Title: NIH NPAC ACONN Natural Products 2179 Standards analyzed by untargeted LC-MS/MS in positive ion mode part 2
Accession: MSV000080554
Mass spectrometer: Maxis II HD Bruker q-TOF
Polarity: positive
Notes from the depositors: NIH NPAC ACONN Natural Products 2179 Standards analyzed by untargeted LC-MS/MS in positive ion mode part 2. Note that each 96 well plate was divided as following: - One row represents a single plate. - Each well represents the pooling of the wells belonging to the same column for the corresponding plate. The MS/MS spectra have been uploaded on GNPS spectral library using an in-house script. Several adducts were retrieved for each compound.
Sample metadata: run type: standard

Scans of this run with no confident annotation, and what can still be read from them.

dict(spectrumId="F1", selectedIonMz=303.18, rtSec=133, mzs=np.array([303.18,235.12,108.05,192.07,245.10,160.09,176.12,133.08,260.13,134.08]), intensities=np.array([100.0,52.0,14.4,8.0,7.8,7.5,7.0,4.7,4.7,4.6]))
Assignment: Tentatively Aurantiamine, C=CC(C)(C)c1[nH]cnc1C=C1N=C(O)C(C(C)C)N=C1O (C16H22N4O2, [M+H]+). (p = 0.54).
Chance of each structure for C16H22N4O2 [M+H]+: Aurantiamine, C=CC(C)(C)c1[nH]cnc1C=C1N=C(O)C(C(C)C)N=C1O (0.54); not listed (0.46)

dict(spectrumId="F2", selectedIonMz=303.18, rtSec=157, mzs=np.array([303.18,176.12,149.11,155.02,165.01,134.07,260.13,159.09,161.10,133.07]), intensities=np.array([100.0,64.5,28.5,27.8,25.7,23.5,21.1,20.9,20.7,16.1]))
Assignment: Ion formula probably C16H23N4O2+. (p = 0.57).
Chance of each structure for C16H22N4O2 [M+H]+: Aurantiamine, C=CC(C)(C)c1[nH]cnc1C=C1N=C(O)C(C(C)C)N=C1O (0.40); not listed (0.60)

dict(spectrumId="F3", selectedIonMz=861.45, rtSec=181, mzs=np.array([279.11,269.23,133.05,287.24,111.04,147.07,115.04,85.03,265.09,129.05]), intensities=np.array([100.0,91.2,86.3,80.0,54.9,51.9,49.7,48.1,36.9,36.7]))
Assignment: Ion formula probably C42H69O18+. (p = 0.81)
